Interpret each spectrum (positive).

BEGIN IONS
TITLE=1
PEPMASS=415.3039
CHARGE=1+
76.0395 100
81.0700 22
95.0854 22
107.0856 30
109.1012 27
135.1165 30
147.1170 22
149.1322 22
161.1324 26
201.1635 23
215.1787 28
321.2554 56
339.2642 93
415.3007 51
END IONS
Ion formula probably C26H40NO3+. What was isolated is the M+1 isotope of that ion. Confidence 0.76. It comes off at 4.5 min.

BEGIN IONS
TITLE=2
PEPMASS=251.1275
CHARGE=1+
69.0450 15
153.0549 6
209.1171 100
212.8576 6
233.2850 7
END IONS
Ion formula C14H19O4+; adduct and structure open. Confidence 0.94. It comes off at 4.5 min.
Ranked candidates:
- CCCCCc1oc(CCC(=O)O)c(C(=O)O)c1C as [M+H-H2O]+ 22%
- Trichorin B, COc1ccc(C=C(C)C)c(OC(C)=O)c1OC as [M+H]+ 9%
- (2-butyl-2-methyl-1,3-benzodioxol-5-yl) acetate, CCCCC1(C)Oc2ccc(OC(C)=O)cc2O1 as [M+H]+ 3%
- none of these 66%
Peak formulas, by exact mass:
- 153.0549 = C8H9O3+
- 209.1171 = C12H17O3+

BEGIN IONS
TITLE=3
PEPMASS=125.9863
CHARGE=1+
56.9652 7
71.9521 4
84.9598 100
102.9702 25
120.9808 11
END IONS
Probably not a sample metabolite as such: calcium adduct ion, CaC3H4NO2+. Confidence 0.65. It comes off at 4.5 min.

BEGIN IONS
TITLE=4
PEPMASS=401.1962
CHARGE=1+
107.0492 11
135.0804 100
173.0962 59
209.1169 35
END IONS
C23H29O6+; most likely C23H28O6 as [M+H]+. No structure assigned. Class: Benzene and substituted derivatives. Confidence 0.79. It comes off at 4.6 min.
Peak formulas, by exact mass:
- 107.0492 = C7H7O+
- 135.0804 = C9H11O+
- 173.0962 = C12H13O+
- 209.1169 = C12H17O3+

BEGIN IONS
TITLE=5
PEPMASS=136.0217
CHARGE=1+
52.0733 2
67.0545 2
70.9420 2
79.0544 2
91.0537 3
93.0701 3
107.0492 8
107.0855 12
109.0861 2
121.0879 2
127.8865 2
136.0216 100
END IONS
Ion formula probably C7H6NS+. It comes off at 4.6 min.

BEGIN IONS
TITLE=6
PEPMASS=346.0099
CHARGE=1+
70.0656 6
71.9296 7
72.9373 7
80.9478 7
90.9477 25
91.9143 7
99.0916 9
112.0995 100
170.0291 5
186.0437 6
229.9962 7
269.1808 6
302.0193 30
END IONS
Mass differences fit CO2 to 302.0193. Small ions: 99.0916 C5H11N2+, 70.0656 C4H8N+. It comes off at 4.7 min.

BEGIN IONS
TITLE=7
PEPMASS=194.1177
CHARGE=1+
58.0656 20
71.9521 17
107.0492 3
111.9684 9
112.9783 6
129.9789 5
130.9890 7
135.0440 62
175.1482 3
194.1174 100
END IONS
C11H16NO2+; most likely C11H16NO2 as [M]+. No structure assigned. Confidence 0.81. It comes off at 4.7 min.
Ranked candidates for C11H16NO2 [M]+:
- (4-carboxyphenyl)methyl-trimethylazanium, C[N+](C)(C)Cc1ccc(C(=O)O)cc1 48%
- (3-carboxyphenyl)methyl-trimethylazanium, C[N+](C)(C)Cc1cccc(C(=O)O)c1 3%
- none of these 49%
Peak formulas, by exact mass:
- 58.0656 = C3H8N+
- 107.0492 = C7H7O+
- 135.0440 = C8H7O2+
- 194.1174 = C11H16NO2+ (precursor)

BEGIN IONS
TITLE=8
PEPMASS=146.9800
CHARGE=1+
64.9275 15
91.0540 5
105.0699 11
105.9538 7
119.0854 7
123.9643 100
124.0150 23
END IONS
Likely inorganic or metal-containing ion. A better scan would help confirm this. Confidence 0.73. It comes off at 4.7 min.

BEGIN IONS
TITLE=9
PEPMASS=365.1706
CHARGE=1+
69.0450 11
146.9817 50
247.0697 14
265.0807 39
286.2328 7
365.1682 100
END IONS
Ion formula probably C14H31NaO7P+. A better scan would help confirm this. Confidence 0.72. It comes off at 4.7 min.
Ranked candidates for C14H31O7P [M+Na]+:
- bis(2-butoxyethyl) 2-hydroxyethyl phosphate, CCCCOCCOP(=O)(OCCO)OCCOCCCC 45%
- none of these 55%
Peak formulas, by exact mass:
- 146.9817 = C2H5NaO4P+
- 247.0697 = C8H17NaO5P+
- 265.0807 = C8H19NaO6P+
- 365.1682 = C14H31NaO7P+ (precursor)

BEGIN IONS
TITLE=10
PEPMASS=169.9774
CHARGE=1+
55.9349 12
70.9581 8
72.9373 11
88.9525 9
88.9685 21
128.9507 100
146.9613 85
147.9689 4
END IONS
Likely inorganic or metal-containing ion. Confidence 0.80. It comes off at 4.7 min.

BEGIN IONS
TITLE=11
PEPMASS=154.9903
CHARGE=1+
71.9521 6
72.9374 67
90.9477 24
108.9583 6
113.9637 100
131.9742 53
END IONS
Likely inorganic or metal-containing ion. Confidence 0.80. It comes off at 4.7 min.

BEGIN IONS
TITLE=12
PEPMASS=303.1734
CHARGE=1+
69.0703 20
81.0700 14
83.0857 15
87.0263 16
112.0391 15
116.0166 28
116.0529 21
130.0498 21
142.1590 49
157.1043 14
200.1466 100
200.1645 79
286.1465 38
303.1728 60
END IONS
[M+H]+ of C14H26N2O3S; probably 2-[(2-octyl-1,3-thiazolidine-4-carbonyl)amino]acetic acid, CCCCCCCCC1NC(C(=O)NCC(=O)O)CS1 or a near isomer. Class: Carboxylic acids and derivatives. Confidence 0.72. It comes off at 4.8 min.
Ranked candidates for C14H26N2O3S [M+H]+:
- 2-[(2-octyl-1,3-thiazolidine-4-carbonyl)amino]acetic acid, CCCCCCCCC1NC(C(=O)NCC(=O)O)CS1 72%
- none of these 28%
Peak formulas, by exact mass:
- 69.0703 = C5H9+
- 81.0700 = C6H9+
- 83.0857 = C6H11+
- 87.0263 = C4H7S+
- 112.0391 = C5H6NO2+
- 116.0166 = C4H6NOS+
- 116.0529 = C5H10NS+
- 130.0498 = C5H8NO3+
- 142.1590 = C9H20N+
- 157.1043 = C9H17S+
- 200.1466 = C11H22NS+
- 200.1645 = C11H22NO2+
- 286.1465 = C14H24NO3S+
- 303.1728 = C14H27N2O3S+ (precursor)

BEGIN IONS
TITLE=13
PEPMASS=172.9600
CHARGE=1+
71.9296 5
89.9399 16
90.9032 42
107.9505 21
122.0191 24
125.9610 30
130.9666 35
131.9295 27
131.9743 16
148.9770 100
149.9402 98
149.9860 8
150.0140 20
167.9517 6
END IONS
Likely inorganic or metal-containing ion. Confidence 0.80. It comes off at 4.8 min.

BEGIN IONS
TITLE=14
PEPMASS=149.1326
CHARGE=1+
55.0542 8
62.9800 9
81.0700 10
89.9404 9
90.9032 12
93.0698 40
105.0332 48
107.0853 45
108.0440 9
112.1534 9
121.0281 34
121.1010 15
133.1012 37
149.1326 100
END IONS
Ion formula C11H17+; adduct and structure open. Confidence 0.98. It comes off at 4.8 min.
Peak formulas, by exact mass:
- 55.0542 = C4H7+
- 81.0700 = C6H9+
- 93.0698 = C7H9+
- 107.0853 = C8H11+
- 121.1010 = C9H13+
- 133.1012 = C10H13+
- 149.1326 = C11H17+ (precursor)

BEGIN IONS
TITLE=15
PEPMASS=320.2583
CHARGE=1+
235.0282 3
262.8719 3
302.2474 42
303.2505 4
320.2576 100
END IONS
C20H34NO2+; most likely C20H33NO2 as [M+H]+. No structure assigned. Confidence 0.71. It comes off at 4.8 min.
Peak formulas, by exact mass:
- 302.2474 = C20H32NO+
- 320.2576 = C20H34NO2+ (precursor)

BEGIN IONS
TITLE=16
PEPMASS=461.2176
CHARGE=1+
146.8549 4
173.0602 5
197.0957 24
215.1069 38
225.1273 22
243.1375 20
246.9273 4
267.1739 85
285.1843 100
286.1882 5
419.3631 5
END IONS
C25H33O8+; most likely C25H32O8 as [M+H]+. No structure assigned. Confidence 0.88. It comes off at 4.9 min.
Peak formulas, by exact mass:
- 173.0602 = C11H9O2+
- 197.0957 = C14H13O+
- 215.1069 = C14H15O2+
- 225.1273 = C16H17O+
- 243.1375 = C16H19O2+
- 267.1739 = C19H23O+
- 285.1843 = C19H25O2+

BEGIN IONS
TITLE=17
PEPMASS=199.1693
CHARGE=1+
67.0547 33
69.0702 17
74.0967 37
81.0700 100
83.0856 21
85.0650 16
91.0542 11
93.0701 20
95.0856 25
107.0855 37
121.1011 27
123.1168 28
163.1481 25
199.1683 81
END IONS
C12H23O2+; most likely C12H22O2 as [M+H]+. No structure assigned. Confidence 0.88. It comes off at 4.9 min.
Peak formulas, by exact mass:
- 67.0547 = C5H7+
- 69.0702 = C5H9+
- 81.0700 = C6H9+
- 83.0856 = C6H11+
- 85.0650 = C5H9O+
- 91.0542 = C7H7+
- 93.0701 = C7H9+
- 95.0856 = C7H11+
- 107.0855 = C8H11+
- 121.1011 = C9H13+
- 123.1168 = C9H15+
- 163.1481 = C12H19+
- 199.1683 = C12H23O2+ (precursor)

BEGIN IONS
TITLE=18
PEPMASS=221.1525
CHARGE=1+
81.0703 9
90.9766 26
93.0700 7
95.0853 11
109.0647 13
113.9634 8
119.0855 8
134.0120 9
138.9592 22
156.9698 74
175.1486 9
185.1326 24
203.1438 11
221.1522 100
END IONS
Ion formula probably C14H21O2+. It comes off at 4.9 min.

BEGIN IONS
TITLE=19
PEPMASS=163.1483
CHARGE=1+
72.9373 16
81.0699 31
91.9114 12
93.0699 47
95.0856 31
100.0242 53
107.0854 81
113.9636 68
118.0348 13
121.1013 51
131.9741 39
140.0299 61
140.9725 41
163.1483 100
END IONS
Ion formula C12H19+; adduct and structure open. It comes off at 4.9 min.

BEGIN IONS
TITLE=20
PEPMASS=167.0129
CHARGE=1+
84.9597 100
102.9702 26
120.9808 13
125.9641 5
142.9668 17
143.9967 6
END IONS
Likely inorganic or metal-containing ion. Confidence 0.80. It comes off at 4.9 min.

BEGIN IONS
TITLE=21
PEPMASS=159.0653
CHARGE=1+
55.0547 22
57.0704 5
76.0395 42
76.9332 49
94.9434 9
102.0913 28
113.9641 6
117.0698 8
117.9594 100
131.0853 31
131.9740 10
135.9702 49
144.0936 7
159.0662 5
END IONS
Likely inorganic or metal-containing ion. A better scan would help confirm this. Confidence 0.78. It comes off at 5.0 min.

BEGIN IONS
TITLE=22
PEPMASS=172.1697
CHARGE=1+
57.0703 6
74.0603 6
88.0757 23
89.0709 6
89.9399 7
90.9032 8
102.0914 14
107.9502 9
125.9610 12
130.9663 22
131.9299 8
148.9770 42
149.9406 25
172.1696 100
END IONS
C10H22NO+; most likely C10H21NO as [M+H]+. No structure assigned. It comes off at 5.1 min.

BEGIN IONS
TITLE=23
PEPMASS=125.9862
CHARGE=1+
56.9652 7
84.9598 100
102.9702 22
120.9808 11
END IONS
Probably not a sample metabolite as such: calcium adduct ion, CaC3H4NO2+. Confidence 0.65. It comes off at 5.1 min.

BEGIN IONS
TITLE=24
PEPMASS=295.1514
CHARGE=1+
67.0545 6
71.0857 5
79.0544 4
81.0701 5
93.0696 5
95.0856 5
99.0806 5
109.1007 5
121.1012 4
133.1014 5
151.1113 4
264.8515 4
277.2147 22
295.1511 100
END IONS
Small ions: 151.1113 C10H15O+, 133.1014 C10H13+, 121.1012 C9H13+, 109.1007 C8H13+, 99.0806 C6H11O+, 95.0856 C7H11+, 93.0696 C7H9+, 81.0701 C6H9+, 79.0544 C6H7+, 71.0857 C5H11+, 67.0545 C5H7+. It comes off at 5.1 min.

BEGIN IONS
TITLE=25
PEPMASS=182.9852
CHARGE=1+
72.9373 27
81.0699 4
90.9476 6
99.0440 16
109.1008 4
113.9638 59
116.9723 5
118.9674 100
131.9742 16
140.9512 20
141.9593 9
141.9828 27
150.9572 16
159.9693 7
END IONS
Likely inorganic or metal-containing ion. Confidence 0.80. It comes off at 5.1 min.

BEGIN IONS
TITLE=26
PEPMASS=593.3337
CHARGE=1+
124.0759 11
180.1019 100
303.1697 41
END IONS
[M+H]+ of C33H44N4O6; best candidate, uncertain: Urobilinogen, CCC1=C(C)C(Cc2[nH]c(Cc3[nH]c(CC4NC(=O)C(C)=C4CC)c(C)c3CCC(=O)O)c(CCC(=O)O)c2C)NC1=O. Class: Tetrapyrroles and derivatives. Confidence 0.69. It comes off at 5.2 min.
Ranked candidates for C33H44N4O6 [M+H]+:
- Urobilinogen, CCC1=C(C)C(Cc2[nH]c(Cc3[nH]c(CC4NC(=O)C(C)=C4CC)c(C)c3CCC(=O)O)c(CCC(=O)O)c2C)NC1=O 69%
- CCC1=C(C)C(Cc2[nH]c(Cc3[nH]c(CC4NC(=O)C(CC)=C4C)c(C)c3CCC(=O)O)c(CCC(=O)O)c2C)NC1=O 6%
- none of these 25%
Peak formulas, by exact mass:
- 124.0759 = C7H10NO+
- 180.1019 = C10H14NO2+
- 303.1697 = C17H23N2O3+

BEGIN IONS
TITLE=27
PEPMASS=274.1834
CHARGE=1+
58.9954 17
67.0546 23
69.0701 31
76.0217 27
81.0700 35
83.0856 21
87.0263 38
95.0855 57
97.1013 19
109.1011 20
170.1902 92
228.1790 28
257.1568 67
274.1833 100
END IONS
Tentatively 2-decyl-1,3-thiazolidine-4-carboxylic acid, CCCCCCCCCCC1NC(C(=O)O)CS1 or a related isomer (C14H27NO2S, [M+H]+). Class: Carboxylic acids and derivatives. Confidence 0.60. It comes off at 5.2 min.
Ranked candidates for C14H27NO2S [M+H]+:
- 2-decyl-1,3-thiazolidine-4-carboxylic acid, CCCCCCCCCCC1NC(C(=O)O)CS1 60%
- none of these 40%
Peak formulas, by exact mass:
- 58.9954 = C2H3S+
- 67.0546 = C5H7+
- 69.0701 = C5H9+
- 76.0217 = C2H6NS+
- 81.0700 = C6H9+
- 83.0856 = C6H11+
- 87.0263 = C4H7S+
- 95.0855 = C7H11+
- 97.1013 = C7H13+
- 109.1011 = C8H13+
- 170.1902 = C11H24N+
- 257.1568 = C14H25O2S+
- 274.1833 = C14H28NO2S+ (precursor)

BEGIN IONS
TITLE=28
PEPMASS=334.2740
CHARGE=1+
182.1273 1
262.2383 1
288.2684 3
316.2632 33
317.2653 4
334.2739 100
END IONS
Ion formula C21H36NO2+; adduct and structure open. A better scan would help confirm this. Confidence 0.97. It comes off at 5.2 min.
Ranked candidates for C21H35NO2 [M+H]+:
- CC(O)C1CCC2C3CCC4N(C)C(=O)CCC4(C)C3CCC12C 5%
- Preubetain H, CC(O)CCCCCCCC1CC(O)C(Cc2ccccc2)N1C 5%
- Preubetain I, CCC(O)CCCCCCC1CC(O)C(Cc2ccccc2)N1C 4%
- none of these 86%
Peak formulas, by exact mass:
- 288.2684 = C20H34N+
- 316.2632 = C21H34NO+
- 334.2739 = C21H36NO2+ (precursor)

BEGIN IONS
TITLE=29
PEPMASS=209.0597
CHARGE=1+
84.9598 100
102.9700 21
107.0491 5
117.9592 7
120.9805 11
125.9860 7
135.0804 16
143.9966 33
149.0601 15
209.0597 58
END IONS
Probably not a sample metabolite as such: calcium adduct ion, CaC8H13N2O2+. Confidence 0.55. It comes off at 5.2 min.

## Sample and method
Organism or sample type: Homo sapiens
Mass spectrometer: Q Exactive
Time: Visit2
Clinical group: sleep deprivation
Extract: methanol-water (4:1)
Sampling clock time: 11:15
Material: blood plasma
Method: C18 positive mode Q Exactive
Data set: ONR Primary - Human-Plasma
MassIVE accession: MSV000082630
